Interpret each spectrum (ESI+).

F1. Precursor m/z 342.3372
(283.2635,1000) <C18H35O2+ (loss of C3H9N)>;
(301.1402,226);
(307.2641,20);
(342.3368,910) <precursor>
Tentatively hexadecanoylcholine, CCCCCCCCCCCCCCCC(=O)OCC[N+](C)(C)C or a related isomer (C21H44NO2, [M]+). Likely class: Organonitrogen compounds. Retention 1.6 min.
Chance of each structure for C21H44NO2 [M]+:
  hexadecanoylcholine, CCCCCCCCCCCCCCCC(=O)OCC[N+](C)(C)C 53%
  not listed 47%

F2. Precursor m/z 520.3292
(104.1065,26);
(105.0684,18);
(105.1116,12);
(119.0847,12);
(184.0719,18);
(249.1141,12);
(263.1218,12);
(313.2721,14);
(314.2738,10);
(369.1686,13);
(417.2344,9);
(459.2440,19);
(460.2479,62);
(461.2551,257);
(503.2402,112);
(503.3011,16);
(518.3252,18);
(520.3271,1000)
Ion formula probably C24H50NNaO7P+. What was isolated is the M+2 isotope of that ion. Retention 1.6 min.

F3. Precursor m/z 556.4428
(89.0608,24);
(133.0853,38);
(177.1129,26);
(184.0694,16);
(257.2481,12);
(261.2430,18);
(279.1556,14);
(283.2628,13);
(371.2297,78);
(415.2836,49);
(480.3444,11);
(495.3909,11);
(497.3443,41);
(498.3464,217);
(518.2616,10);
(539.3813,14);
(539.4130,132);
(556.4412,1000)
Ion formula C28H62NO9+; adduct and structure open. Retention 1.6 min.

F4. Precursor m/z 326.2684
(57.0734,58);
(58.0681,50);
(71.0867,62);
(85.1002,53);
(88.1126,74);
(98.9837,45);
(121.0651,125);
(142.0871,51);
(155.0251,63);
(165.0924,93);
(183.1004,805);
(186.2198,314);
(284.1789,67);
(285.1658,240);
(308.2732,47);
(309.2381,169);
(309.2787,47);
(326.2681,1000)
Low-mass fragments fit 142.0871 C7H12NO2+, 88.1126 C5H14N+, 85.1002 C6H13+. Retention 1.6 min.

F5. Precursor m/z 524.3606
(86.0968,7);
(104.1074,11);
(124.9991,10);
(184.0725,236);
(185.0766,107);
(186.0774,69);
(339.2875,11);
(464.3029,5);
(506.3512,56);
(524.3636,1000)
Ion formula C26H53NO7P+; adduct and structure open. What was isolated is the M+2 isotope of that ion. Retention 1.7 min.

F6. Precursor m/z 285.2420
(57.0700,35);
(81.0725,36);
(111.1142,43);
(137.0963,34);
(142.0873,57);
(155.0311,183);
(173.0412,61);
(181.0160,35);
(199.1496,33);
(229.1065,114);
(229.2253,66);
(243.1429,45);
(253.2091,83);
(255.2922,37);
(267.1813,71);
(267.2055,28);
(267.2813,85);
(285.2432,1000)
Ion formula probably C17H33O3+. Retention 1.8 min.

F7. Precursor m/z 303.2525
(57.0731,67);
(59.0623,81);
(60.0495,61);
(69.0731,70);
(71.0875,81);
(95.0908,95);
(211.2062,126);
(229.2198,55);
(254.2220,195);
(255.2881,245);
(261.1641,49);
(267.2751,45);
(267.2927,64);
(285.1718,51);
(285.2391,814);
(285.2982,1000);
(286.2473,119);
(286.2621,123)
Ion formula C17H35O4+; adduct and structure open. A better scan would help confirm this. Retention 1.8 min.

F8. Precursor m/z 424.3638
(85.1018,20);
(89.0600,56);
(133.0860,107);
(149.0237,21);
(155.0084,49);
(177.1097,54);
(195.1195,33);
(239.1479,214) <C10H23O6+>;
(253.2538,20);
(257.2502,30);
(406.3222,23);
(407.2563,181);
(407.3379,1000) <C22H47O6+ (loss of NH3)>;
(424.3652,846) <precursor>
Likely Laureth-5, CCCCCCCCCCCCOCCOCCOCCOCCOCCO or a close isomer (C22H46O6, [M+NH4]+). Retention 1.8 min.
Chance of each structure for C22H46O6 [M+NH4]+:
  Laureth-5, CCCCCCCCCCCCOCCOCCOCCOCCOCCO 76%
  CCCCCCCC(C)CCCOCCOCCOCCOCCOCCO 4%
  CCCCCCCCCC(C)COCCOCCOCCOCCOCCO 4%
  CCCCCCCCC(C)CCOCCOCCOCCOCCOCCO 3%
  not listed 13%

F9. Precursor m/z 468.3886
(89.0602,61);
(133.0852,49);
(177.1120,60);
(213.2252,17);
(257.2507,34);
(283.1754,312) <C12H27O7+>;
(308.2841,19);
(327.2900,70);
(341.2135,102);
(342.2159,291);
(379.3708,29);
(383.1866,21);
(407.3300,24);
(409.2236,24);
(427.3098,29);
(433.3220,24);
(451.3613,495) <C24H51O7+ (loss of NH3)>;
(468.3896,1000) <precursor>
Tentatively Hexaethylene glycol monododecyl ether, CCCCCCCCCCCCOCCOCCOCCOCCOCCOCCO or a related isomer (C24H50O7, [M+NH4]+). Retention 1.8 min.
Chance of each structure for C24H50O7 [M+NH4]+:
  Hexaethylene glycol monododecyl ether, CCCCCCCCCCCCOCCOCCOCCOCCOCCOCCO 67%
  not listed 33%

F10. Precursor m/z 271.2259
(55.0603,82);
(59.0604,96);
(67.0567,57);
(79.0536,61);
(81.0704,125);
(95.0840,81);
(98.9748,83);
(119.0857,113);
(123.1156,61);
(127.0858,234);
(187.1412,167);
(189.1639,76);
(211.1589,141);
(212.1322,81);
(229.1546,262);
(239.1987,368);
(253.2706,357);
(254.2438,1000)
Neutral losses: CH4O to 239.1987. Low-mass fragments fit 81.0704 C6H9+, 59.0604 C2H7N2+. Retention 1.9 min.

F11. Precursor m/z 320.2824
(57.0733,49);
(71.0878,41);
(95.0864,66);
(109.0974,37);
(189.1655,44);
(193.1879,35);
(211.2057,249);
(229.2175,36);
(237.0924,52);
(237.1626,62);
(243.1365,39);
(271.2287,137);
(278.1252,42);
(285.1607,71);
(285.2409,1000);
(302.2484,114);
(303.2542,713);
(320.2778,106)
Neutral losses: NH3 to 303.2542. Low-mass fragments fit 95.0864 C7H11+. Retention 1.9 min.

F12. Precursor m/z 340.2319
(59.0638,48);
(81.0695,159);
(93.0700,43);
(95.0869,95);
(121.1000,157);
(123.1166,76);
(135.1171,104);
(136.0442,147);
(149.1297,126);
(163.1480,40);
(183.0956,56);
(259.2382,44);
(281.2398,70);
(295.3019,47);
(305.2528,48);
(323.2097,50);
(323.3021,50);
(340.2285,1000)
Ion formula probably C19H34NO2S+. Retention 1.9 min.

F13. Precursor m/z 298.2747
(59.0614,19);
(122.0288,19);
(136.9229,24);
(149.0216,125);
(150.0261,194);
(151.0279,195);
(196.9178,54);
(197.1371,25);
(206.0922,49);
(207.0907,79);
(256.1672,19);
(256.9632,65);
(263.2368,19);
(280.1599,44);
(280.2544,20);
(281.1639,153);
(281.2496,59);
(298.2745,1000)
Ion formula probably C18H36NO2+. A better scan would help confirm this. Retention 1.9 min.

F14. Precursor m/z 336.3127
(57.0740,26);
(59.0635,37);
(89.0608,133);
(133.0880,70);
(151.0968,249) <C6H15O4+>;
(301.1843,32);
(301.2798,20);
(319.2169,23);
(319.2858,1000) <C18H39O4+ (loss of NH3)>;
(336.3148,279)
Tentatively Triethylene Glycol Monododecyl Ether, CCCCCCCCCCCCOCCOCCOCCO or a related isomer (C18H38O4, [M+NH4]+). A better scan would help confirm this. Retention 1.9 min.
Chance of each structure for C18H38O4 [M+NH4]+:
  Triethylene Glycol Monododecyl Ether, CCCCCCCCCCCCOCCOCCOCCO 65%
  not listed 35%

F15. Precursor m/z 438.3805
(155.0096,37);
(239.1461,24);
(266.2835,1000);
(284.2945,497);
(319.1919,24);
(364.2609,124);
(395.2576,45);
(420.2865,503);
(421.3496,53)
Ion formula probably C23H52NO6+. A better scan would help confirm this. Retention 1.9 min.

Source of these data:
Species: Mus musculus
This injection: method: QTOF positive mode; genotype: RAGE knockout; treatment: palmitate + oleate; material: macrophages
Study: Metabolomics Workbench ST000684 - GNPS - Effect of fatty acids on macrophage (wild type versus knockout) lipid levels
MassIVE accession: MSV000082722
